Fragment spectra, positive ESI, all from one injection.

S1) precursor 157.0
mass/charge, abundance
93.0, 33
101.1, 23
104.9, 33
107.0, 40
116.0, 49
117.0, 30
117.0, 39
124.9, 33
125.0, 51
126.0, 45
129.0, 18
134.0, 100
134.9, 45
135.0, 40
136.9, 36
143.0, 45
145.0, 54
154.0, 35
Likely inorganic or metal-containing ion. Elutes at 1498 s.

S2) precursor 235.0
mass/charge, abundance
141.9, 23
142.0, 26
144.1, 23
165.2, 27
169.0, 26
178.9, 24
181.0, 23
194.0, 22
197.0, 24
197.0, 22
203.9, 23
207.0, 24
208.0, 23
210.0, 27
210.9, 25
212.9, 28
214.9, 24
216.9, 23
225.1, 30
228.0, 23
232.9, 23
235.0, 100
Likely inorganic or metal-containing ion. Elutes at 1506 s.

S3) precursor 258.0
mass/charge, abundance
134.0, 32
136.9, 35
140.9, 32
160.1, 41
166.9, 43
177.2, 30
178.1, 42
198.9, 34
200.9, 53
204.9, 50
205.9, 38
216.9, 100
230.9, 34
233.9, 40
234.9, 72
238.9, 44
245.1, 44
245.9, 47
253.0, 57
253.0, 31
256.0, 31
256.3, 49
Likely inorganic or metal-containing ion. Elutes at 1521 s.

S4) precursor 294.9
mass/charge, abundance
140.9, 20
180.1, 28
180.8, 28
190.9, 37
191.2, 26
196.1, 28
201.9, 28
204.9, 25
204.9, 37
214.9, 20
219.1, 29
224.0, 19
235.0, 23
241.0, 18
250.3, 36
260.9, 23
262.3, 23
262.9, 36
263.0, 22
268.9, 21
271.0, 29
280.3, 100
Likely inorganic or metal-containing ion. Elutes at 1521 s.

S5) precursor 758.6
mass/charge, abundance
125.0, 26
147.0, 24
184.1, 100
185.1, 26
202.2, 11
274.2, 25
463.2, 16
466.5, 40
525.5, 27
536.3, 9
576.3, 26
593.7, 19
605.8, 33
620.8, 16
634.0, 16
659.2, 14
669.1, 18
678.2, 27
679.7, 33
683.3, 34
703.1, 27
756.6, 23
Best ion formula, uncertain: C42H81NO8P+. This scan alone may not settle the call. Elutes at 1524 s.

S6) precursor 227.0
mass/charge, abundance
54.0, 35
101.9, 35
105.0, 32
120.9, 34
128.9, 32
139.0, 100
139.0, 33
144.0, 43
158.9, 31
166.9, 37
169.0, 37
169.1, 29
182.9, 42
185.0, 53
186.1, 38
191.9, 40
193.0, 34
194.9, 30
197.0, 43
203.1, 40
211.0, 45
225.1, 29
Likely inorganic or metal-containing ion. Elutes at 1539 s.

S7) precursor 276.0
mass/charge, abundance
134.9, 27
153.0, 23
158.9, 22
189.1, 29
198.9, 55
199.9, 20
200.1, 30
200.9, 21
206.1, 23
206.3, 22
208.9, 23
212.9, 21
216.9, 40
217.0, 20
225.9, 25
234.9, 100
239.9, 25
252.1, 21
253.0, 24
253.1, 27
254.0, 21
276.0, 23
Likely inorganic or metal-containing ion. Elutes at 1547 s.

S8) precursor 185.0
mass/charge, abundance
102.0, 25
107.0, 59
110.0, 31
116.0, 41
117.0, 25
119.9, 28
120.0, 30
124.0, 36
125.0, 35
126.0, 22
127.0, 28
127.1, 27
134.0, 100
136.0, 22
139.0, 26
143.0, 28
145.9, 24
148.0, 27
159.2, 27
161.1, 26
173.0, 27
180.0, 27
Likely inorganic or metal-containing ion. Elutes at 1555 s.

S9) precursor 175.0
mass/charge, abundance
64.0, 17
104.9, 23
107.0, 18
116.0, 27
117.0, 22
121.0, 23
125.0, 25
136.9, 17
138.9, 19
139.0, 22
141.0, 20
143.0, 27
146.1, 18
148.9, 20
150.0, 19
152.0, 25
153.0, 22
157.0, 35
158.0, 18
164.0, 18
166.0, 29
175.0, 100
Likely inorganic or metal-containing ion. Elutes at 1556 s.

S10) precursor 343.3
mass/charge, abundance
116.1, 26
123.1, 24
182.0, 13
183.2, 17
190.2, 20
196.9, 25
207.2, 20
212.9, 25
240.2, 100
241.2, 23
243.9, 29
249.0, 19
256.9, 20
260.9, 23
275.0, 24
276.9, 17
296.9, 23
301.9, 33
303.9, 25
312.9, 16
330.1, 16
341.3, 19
Best ion formula, uncertain: C19H39N2O3+. Elutes at 1556 s.

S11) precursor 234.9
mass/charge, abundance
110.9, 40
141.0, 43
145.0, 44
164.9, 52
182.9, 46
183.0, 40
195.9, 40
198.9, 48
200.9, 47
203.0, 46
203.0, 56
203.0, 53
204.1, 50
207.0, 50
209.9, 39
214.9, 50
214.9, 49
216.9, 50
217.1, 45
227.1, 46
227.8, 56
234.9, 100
Likely inorganic or metal-containing ion. Elutes at 1560 s.

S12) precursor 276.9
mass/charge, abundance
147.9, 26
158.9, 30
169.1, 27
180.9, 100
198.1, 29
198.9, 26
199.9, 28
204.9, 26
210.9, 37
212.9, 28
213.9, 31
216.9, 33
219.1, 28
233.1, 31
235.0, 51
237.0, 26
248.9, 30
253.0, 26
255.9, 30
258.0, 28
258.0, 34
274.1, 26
Likely inorganic or metal-containing ion. Elutes at 1568 s.

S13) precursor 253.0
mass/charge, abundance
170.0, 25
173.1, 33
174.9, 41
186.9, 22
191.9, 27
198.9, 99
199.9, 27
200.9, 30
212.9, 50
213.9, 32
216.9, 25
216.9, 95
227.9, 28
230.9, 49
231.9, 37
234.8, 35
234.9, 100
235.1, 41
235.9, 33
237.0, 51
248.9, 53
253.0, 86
Likely inorganic or metal-containing ion. Elutes at 1568 s.

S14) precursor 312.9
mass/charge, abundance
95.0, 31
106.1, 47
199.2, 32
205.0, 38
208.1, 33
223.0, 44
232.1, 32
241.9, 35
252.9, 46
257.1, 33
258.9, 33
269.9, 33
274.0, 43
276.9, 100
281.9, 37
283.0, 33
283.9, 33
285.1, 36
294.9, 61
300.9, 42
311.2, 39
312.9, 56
Likely inorganic or metal-containing ion. Elutes at 1571 s.

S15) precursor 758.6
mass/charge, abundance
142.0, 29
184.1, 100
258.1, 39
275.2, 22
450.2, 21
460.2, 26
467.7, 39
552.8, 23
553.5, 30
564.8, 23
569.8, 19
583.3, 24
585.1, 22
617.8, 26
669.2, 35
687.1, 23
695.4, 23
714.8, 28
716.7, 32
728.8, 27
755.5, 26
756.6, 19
Likely formula C42H80NO8P ([M+H]+, ion C42H81NO8P+). Elutes at 1574 s.

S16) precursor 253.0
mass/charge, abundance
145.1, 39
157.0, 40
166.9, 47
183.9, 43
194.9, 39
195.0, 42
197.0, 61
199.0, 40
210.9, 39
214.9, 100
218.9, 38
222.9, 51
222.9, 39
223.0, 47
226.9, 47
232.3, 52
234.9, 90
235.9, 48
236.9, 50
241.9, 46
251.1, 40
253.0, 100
Likely inorganic or metal-containing ion. Elutes at 1596 s.

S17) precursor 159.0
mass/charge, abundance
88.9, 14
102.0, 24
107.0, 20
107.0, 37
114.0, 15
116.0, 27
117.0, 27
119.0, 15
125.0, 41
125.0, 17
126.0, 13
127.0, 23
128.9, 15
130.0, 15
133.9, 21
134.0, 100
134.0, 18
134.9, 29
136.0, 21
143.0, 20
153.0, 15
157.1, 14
Likely inorganic or metal-containing ion. Elutes at 1597 s.

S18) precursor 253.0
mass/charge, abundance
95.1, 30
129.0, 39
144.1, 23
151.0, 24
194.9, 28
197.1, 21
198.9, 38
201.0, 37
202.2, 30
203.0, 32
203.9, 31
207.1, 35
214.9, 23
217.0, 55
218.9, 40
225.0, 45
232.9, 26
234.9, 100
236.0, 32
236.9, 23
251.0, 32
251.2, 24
Likely inorganic or metal-containing ion. Elutes at 1598 s.

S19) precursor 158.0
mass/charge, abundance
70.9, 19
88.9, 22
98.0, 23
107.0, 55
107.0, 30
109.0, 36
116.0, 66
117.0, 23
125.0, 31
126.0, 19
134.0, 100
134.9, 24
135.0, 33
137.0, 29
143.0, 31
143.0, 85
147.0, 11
Likely inorganic or metal-containing ion. Elutes at 1601 s.

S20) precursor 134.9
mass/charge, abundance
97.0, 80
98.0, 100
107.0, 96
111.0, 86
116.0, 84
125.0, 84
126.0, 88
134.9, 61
Likely inorganic or metal-containing ion. Elutes at 1601 s.

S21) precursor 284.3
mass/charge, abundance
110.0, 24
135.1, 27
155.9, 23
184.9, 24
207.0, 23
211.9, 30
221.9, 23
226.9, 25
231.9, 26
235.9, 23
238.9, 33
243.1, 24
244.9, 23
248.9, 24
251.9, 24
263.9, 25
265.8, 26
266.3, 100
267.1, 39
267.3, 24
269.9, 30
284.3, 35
Best ion formula, uncertain: C18H38NO+. Elutes at 1609 s.

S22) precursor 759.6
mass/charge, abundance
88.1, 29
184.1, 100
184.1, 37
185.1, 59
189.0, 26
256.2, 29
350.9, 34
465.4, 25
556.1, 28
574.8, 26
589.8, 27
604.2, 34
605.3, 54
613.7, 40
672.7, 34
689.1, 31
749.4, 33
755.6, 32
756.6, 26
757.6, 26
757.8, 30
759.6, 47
Best ion formula, uncertain: C42H81NO8P+. What was isolated is the M+1 isotope of that ion. Elutes at 1610 s.

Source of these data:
Organism or sample type: Mus musculus
Instrument: maXis
Sample: material: brain
Data set: Autism MIA mouse model 20140808
MassIVE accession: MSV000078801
